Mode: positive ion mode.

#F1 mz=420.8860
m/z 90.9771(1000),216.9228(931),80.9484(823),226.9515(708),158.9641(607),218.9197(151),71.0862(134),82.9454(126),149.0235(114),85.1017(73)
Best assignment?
Likely inorganic or metal-containing ion. Retention time: 14.6 min.

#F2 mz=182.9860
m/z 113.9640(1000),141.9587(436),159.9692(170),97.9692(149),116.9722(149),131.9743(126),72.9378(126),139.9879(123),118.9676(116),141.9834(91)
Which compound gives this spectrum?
Likely inorganic or metal-containing ion. Retention time: 14.6 min.

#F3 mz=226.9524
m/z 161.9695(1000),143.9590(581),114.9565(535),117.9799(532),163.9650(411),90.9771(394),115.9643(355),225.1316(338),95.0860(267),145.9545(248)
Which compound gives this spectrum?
Likely inorganic or metal-containing ion. Retention time: 14.6 min.

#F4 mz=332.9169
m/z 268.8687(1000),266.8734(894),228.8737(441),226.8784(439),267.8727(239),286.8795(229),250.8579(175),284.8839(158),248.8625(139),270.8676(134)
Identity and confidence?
Likely inorganic or metal-containing ion. Retention time: 14.6 min.

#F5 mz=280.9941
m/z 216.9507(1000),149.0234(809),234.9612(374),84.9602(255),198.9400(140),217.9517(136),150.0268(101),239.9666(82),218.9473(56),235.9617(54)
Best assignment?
Likely inorganic or metal-containing ion. Retention time: 14.7 min.

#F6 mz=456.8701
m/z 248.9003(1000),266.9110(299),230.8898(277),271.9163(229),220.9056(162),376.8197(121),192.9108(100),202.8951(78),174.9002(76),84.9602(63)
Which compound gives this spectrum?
Likely inorganic or metal-containing ion. Retention time: 14.7 min.

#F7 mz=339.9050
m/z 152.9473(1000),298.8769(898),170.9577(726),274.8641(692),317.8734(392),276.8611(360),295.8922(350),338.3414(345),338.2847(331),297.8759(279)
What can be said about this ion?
No confident formula. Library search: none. Retention time: 14.7 min.

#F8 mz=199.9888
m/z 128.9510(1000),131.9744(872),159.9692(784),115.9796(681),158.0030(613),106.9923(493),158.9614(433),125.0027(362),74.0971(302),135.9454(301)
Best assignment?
Likely inorganic or metal-containing ion. Retention time: 15.2 min.

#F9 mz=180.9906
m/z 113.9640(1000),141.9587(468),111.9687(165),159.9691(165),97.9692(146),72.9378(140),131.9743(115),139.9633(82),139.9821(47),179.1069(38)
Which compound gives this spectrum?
Likely inorganic or metal-containing ion. Retention time: 15.4 min.

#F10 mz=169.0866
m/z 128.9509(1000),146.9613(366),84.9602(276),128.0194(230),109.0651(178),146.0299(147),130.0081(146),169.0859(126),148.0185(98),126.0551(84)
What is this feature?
Ion C9H13O3+, likely [M+H]+ of C9H12O3; structure open. Much of the strong signal is not assigned to this ion. Retention time: 15.5 min.

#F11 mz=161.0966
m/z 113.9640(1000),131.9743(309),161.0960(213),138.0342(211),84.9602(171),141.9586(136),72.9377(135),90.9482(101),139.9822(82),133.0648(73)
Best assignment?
Ion formula probably C11H13O+. This spectrum alone may not be enough to confirm it. Much of the strong signal is not assigned to this ion. Retention time: 15.5 min.

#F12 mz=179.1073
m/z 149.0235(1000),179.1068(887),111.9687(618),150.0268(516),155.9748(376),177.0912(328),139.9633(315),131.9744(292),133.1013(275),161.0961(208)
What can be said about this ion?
Neutral losses: H2O to 161.0961, CH2O2 to 133.1013. Small ions: 133.1013 C10H13+. No confident formula. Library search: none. Retention time: 16.5 min.

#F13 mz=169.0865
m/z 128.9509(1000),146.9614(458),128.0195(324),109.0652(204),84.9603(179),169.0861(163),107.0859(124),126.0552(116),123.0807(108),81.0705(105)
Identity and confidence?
Ion C9H13O3+, likely [M+H]+ of C9H12O3; structure open. Much of the strong signal is not assigned to this ion. Retention time: 16.6 min.

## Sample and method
Listed for the study as a whole: Synechococcus, environmental samples
Instrument: Q Exactive HF-X
Preparation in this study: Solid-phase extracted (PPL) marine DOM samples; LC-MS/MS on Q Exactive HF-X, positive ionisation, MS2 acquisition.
Method: positive mode, MS2, Q Exactive HF-X
Study: DOM Interlab-LCMS 2021 - lab 18
